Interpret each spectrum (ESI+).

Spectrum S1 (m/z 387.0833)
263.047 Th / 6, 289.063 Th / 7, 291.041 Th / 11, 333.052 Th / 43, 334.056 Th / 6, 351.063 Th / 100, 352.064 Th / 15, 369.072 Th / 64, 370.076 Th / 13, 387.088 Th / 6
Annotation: C18H15N2O8+; most likely C18H14N2O8 as [M+H]+. No structure assigned. RT 1.0 min.
Annotated peaks: 289.063 = C17H9N2O3+; 351.063 = C18H11N2O6+; 369.072 = C18H13N2O7+; 387.088 = C18H15N2O8+ (precursor)

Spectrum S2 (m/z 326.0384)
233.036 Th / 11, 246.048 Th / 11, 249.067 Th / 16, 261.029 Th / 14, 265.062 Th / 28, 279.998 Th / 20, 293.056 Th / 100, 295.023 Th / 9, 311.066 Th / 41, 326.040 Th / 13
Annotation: Likely metal adduct ion. RT 1.4 min.

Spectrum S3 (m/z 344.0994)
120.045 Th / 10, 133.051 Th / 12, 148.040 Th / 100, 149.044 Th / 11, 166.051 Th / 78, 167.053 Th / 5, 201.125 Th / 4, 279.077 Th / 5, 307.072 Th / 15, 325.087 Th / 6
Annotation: C17H15N2O6+; most likely C17H14N2O6 as [M+H]+. No structure assigned. What was isolated is the M+1 isotope of that ion. RT 2.3 min.

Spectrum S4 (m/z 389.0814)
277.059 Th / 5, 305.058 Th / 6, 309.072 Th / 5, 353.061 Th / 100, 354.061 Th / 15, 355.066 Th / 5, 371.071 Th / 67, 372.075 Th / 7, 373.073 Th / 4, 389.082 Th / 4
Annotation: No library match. Candidate ion formulas, none certain: C15H15F2N2O8+ (score 0.15, explains 92%). Neutral losses: H2O to 371.071, 2 H2O to 353.061. RT 3.0 min.

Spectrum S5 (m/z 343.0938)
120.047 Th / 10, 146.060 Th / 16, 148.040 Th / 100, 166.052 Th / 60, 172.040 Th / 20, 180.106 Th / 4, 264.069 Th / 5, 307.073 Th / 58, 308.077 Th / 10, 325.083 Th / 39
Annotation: C17H15N2O6+; most likely C17H14N2O6 as [M+H]+. No structure assigned. RT 3.3 min.
Annotated peaks: 146.060 = C9H8NO+; 148.040 = C8H6NO2+; 166.052 = C8H8NO3+; 172.040 = C10H6NO2+; 264.069 = C16H10NO3+; 307.073 = C17H11N2O4+; 325.083 = C17H13N2O5+

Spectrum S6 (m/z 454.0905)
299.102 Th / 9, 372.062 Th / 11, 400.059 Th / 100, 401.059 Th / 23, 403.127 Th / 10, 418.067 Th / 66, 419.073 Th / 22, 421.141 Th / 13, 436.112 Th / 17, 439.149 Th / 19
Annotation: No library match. Candidate ion formulas, none certain: C19H15F3N3O7+ (score 0.18, explains 72%). Neutral losses: 3 H2O to 400.059. RT 3.4 min.

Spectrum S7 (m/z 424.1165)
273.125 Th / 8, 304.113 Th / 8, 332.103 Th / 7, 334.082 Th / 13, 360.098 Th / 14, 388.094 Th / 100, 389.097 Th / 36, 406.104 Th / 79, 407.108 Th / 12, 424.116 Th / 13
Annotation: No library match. No confident formula. Neutral losses: H2O to 406.104, 2 H2O to 388.094. RT 3.4 min.

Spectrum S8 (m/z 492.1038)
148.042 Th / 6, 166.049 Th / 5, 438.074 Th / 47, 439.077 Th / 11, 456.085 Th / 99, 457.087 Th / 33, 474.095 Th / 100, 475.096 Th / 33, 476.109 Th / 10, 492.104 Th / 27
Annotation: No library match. No confident formula. Neutral losses: H2O to 474.095, 2 H2O to 456.085, 3 H2O to 438.074. RT 3.6 min.

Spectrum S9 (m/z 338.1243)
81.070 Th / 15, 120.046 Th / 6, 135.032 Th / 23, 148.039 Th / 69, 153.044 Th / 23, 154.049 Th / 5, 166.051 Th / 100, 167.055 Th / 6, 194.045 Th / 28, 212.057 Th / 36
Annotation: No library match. Candidate ion formulas, none certain: C16H20NO7+ (score 0.85, explains 93%). Assuming C16H20NO7+: fragment formulas: 212.057 C9H10NO5+, 194.045 C9H8NO4+, 166.051 C8H8NO3+, 148.039 C8H6NO2+, 120.046 C7H6NO+, 81.070 C6H9+. RT 3.7 min.

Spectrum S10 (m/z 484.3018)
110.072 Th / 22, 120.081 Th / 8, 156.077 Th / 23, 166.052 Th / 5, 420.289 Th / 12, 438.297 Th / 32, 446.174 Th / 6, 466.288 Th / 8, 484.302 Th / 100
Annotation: C24H42N3O7+; most likely C24H41N3O7 as [M+H]+. No structure assigned. Likely class: Carboxylic acids and derivatives. This scan alone may not settle the call. RT 3.8 min.
Annotated peaks: 110.072 = C5H8N3+; 120.081 = C8H10N+; 156.077 = C6H10N3O2+; 166.052 = C8H8NO3+; 420.289 = C23H38N3O4+; 438.297 = C23H40N3O5+; 484.302 = C24H42N3O7+ (precursor)

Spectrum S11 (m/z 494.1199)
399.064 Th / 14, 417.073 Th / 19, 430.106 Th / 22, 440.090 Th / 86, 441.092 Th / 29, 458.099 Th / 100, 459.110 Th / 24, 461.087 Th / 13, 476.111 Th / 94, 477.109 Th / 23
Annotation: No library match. Candidate ion formulas, none certain: C22H21N3NaO9+ (score 0.48, explains 85%); C24H20N3O9+ (score 0.18, explains 89%); C22H19F3N3O7+ (score 0.17, explains 89%). Neutral losses: H2O to 476.111, 2 H2O to 458.099, 3 H2O to 440.090, CH2O2 + H2O to 430.106. RT 4.0 min.

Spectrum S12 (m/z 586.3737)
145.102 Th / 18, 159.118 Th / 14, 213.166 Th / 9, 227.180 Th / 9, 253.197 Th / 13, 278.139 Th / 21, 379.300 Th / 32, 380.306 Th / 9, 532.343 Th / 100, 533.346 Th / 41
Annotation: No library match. Candidate ion formulas, none certain: C32H53NNaO7+ (score 0.14, explains 100%); C34H52NO7+ (score 0.11, explains 97%). Neutral losses: 3 H2O to 532.343. RT 6.1 min.

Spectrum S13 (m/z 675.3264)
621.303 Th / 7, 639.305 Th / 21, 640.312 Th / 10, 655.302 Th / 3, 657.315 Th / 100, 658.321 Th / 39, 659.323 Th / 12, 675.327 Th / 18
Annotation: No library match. Candidate ion formulas, none certain: C40H48KN2O5+ (score 0.11, explains 100%). Neutral losses: H2O to 657.315, 2 H2O to 639.305. RT 6.3 min.

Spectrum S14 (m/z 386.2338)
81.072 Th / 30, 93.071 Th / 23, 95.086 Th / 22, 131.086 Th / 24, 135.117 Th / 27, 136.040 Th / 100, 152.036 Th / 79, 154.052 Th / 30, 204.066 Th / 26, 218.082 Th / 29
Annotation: C23H32NO4+; most likely C23H31NO4 as [M+H]+. No structure assigned. RT 7.0 min.
Annotated peaks: 81.072 = C6H9+; 93.071 = C7H9+; 95.086 = C7H11+; 131.086 = C10H11+; 135.117 = C10H15+; 136.040 = C7H6NO2+; 152.036 = C7H6NO3+; 154.052 = C7H8NO3+; 204.066 = C11H10NO3+; 218.082 = C12H12NO3+

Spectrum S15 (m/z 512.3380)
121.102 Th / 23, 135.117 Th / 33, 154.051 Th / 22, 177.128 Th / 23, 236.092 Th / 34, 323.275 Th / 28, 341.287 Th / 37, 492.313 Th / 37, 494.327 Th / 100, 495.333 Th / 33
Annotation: C31H46NO5+; most likely C31H45NO5 as [M+H]+. No structure assigned. Likely class: Steroids and steroid derivatives. This scan alone may not settle the call. RT 7.1 min.
Candidates for C31H45NO5 [M+H]+, with the chance of each: CC(CCC(=O)Nc1ccc(O)c(C(=O)O)c1)C1CCC2C3CCC4CC(O)CCC4(C)C3CCC12C (in silico) (0.18); CC(CCC(=O)Nc1ccc(O)c(C(=O)O)c1)C1CCC2C3C(O)CC4CCCCC4(C)C3CCC12C (0.04); something else (0.78)
Annotated peaks: 121.102 = C9H13+; 135.117 = C10H15+; 154.051 = C7H8NO3+; 177.128 = C12H17O+; 236.092 = C12H14NO4+; 323.275 = C24H35+; 341.287 = C24H37O+; 494.327 = C31H44NO4+

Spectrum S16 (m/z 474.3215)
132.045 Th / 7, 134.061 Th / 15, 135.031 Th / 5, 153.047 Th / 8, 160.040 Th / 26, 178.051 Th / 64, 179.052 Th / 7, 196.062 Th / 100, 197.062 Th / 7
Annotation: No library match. Candidate ion formulas, none certain: C28H44NO5+ (score 0.50, explains 93%). RT 7.4 min.

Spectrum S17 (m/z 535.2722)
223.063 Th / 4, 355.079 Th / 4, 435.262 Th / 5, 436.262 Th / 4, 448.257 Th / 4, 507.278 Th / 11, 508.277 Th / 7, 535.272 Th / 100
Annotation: Ion formula probably C30H40NaO7+. This scan alone may not settle the call. RT 8.5 min.
Annotated peaks: 223.063 = C11H11O5+; 355.079 = C17H16NaO7+; 507.278 = C29H40NaO6+; 535.272 = C30H40NaO7+ (precursor)

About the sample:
Source: Homo sapiens
Instrument: impact
Clinical group: Crohn's disease
Material: feces
Treatment: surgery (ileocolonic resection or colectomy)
Project: SEED Grants - IBD Fecal
